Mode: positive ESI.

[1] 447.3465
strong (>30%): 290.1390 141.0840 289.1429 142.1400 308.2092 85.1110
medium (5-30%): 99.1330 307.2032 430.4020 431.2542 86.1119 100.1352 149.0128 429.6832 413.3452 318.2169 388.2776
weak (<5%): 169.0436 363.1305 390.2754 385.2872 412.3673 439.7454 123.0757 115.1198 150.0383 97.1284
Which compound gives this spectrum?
Best ion formula, uncertain: C28H47O4+. A better scan would help confirm this. Much of the strong signal is not assigned to this ion. Elutes at 30.6 min.

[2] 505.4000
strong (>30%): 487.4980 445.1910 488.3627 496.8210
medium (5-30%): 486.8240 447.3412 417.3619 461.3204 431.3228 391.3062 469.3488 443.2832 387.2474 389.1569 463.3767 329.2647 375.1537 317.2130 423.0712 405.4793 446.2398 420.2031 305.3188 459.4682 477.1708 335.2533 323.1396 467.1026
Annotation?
Best ion formula, uncertain: C30H53N2O4+. A better scan would help confirm this. Much of the strong signal is not assigned to this ion. Elutes at 30.7 min.

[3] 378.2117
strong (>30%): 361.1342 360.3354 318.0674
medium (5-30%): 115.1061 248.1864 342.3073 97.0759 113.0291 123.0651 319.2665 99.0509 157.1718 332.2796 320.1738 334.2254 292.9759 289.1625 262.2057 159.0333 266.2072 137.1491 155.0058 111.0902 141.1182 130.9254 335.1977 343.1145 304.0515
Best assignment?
Fragments with one fitting formula: 123.0651 C4H11O4+, 97.0759 C5H9N2+. Elutes at 30.9 min.

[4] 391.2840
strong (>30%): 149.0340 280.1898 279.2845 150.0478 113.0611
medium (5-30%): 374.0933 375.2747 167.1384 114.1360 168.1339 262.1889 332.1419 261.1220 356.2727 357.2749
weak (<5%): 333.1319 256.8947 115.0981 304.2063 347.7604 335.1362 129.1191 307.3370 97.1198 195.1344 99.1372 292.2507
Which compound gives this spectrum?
The ion is C24H39O4+. A better scan would help confirm this. Much of the strong signal is not assigned to this ion. Elutes at 31.0 min.

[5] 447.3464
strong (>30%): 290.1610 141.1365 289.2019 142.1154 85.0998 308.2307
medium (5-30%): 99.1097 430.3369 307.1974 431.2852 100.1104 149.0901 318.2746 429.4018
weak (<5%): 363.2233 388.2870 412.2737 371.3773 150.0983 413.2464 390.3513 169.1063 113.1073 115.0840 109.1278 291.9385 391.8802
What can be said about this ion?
Best ion formula, uncertain: C28H47O4+. Much of the strong signal is not assigned to this ion. Elutes at 31.0 min.

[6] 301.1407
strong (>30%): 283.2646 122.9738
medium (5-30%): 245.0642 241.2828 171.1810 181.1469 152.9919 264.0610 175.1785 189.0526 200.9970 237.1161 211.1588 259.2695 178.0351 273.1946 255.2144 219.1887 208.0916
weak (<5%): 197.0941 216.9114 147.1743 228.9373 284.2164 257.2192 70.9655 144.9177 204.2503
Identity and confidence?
Best ion formula, uncertain: C16H22NaO4+. A better scan would help confirm this. Much of the strong signal is not assigned to this ion. Elutes at 31.1 min.

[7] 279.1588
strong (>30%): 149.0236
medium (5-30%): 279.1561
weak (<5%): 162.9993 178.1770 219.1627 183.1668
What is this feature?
Likely formula C16H22O4 ([M+H]+, ion C16H23O4+). Class: Benzene and substituted derivatives. (p = 0.77). Elutes at 31.1 min.
Chance of each structure for C16H22O4 [M+H]+: 27% Dibutyl phthalate, CCCCOC(=O)c1ccccc1C(=O)OCCCC; 8% Diisobutyl phthalate, CC(C)COC(=O)c1ccccc1C(=O)OCC(C)C; 7% Octyl hydrogen phthalate, CCCCCCCCOC(=O)c1ccccc1C(=O)O; 58% other
Annotated peaks: m/z 149.0236 C8H5O3+

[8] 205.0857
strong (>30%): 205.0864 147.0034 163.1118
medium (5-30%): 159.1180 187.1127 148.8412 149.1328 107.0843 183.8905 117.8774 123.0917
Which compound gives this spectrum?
Best ion formula, uncertain: C12H13O3+. A better scan would help confirm this. Elutes at 31.3 min.

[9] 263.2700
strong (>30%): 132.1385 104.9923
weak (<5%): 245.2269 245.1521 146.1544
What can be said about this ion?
Best ion formula, uncertain: C14H35N2O2+. (p = 0.74). Elutes at 31.3 min.
Annotated peaks: m/z 132.1385 C7H18NO+

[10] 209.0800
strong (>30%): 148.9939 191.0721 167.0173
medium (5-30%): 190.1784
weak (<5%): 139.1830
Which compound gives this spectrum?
Best ion formula, uncertain: C11H13O4+. A better scan would help confirm this. Much of the strong signal is not assigned to this ion. Elutes at 31.5 min.

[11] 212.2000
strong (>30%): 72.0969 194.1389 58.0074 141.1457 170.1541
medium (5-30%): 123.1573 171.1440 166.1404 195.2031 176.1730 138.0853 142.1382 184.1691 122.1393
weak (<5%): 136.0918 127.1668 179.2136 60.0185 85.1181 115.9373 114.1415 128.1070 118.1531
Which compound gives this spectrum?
Best ion formula, uncertain: C13H26NO+. A better scan would help confirm this. Much of the strong signal is not assigned to this ion. Elutes at 31.5 min.

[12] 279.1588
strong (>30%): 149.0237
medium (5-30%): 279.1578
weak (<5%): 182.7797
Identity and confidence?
Likely formula C16H22O4 ([M+H]+, ion C16H23O4+). Class: Benzene and substituted derivatives. (p = 0.77). Elutes at 31.5 min.
Chance of each structure for C16H22O4 [M+H]+: 27% Dibutyl phthalate, CCCCOC(=O)c1ccccc1C(=O)OCCCC; 7% Diisobutyl phthalate, CC(C)COC(=O)c1ccccc1C(=O)OCC(C)C; 7% Octyl hydrogen phthalate, CCCCCCCCOC(=O)c1ccccc1C(=O)O; 59% other
Annotated peaks: m/z 149.0237 C8H5O3+; m/z 279.1578 precursor

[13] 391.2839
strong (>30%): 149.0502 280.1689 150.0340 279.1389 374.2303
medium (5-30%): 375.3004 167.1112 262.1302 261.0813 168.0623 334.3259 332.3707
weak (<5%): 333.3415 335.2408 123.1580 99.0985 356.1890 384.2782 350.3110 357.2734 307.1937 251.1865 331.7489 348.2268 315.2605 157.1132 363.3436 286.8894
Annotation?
Best ion formula, uncertain: C24H39O4+. A better scan would help confirm this. Much of the strong signal is not assigned to this ion. Elutes at 31.6 min.

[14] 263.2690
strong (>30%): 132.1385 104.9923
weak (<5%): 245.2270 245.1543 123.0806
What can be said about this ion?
Best ion formula, uncertain: C14H35N2O2+. (p = 0.74). Elutes at 31.9 min.
Annotated peaks: m/z 132.1385 C7H18NO+

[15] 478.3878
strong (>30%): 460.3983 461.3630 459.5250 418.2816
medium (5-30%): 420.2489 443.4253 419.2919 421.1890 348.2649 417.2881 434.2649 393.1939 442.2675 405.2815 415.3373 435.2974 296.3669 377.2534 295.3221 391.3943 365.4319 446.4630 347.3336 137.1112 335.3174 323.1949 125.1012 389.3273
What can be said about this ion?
Best ion formula, uncertain: C29H52NO4+. A better scan would help confirm this. Much of the strong signal is not assigned to this ion. Elutes at 31.9 min.

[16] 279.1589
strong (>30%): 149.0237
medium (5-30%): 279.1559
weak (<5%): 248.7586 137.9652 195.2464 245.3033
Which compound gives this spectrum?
Likely formula C16H22O4 ([M+H]+, ion C16H23O4+). Class: Benzene and substituted derivatives. (p = 0.77). Elutes at 31.9 min.
Chance of each structure for C16H22O4 [M+H]+: 28% Dibutyl phthalate, CCCCOC(=O)c1ccccc1C(=O)OCCCC; 8% Diisobutyl phthalate, CC(C)COC(=O)c1ccccc1C(=O)OCC(C)C; 7% Octyl hydrogen phthalate, CCCCCCCCOC(=O)c1ccccc1C(=O)O; 57% other
Annotated peaks: m/z 149.0237 C8H5O3+

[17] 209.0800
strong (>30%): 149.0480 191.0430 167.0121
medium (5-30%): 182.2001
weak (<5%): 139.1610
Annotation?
Best ion formula, uncertain: C11H13O4+. A better scan would help confirm this. Much of the strong signal is not assigned to this ion. Elutes at 32.0 min.

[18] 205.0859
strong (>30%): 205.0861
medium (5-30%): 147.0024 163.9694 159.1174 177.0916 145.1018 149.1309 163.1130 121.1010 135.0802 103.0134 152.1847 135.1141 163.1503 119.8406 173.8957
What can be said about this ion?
Best ion formula, uncertain: C12H13O3+. The call may need more than this one scan. Elutes at 32.1 min.

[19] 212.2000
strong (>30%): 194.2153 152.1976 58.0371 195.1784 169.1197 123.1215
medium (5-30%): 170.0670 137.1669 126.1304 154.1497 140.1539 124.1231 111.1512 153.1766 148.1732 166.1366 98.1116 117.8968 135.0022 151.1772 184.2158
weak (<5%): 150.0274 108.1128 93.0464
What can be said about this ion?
Best ion formula, uncertain: C13H26NO+. A better scan would help confirm this. Much of the strong signal is not assigned to this ion. Elutes at 32.2 min.

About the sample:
Species: Homo sapiens
Instrument: LTQ Orbitrap Velos
Study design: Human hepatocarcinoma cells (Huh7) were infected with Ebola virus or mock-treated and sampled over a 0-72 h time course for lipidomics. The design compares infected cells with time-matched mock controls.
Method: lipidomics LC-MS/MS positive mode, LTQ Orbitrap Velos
Time: 48 h
Treatment: Ebola virus infection
Material: hepatocarcinoma cell line cells
Extract: chloroform/methanol lipid phase (MPLEx)
Title: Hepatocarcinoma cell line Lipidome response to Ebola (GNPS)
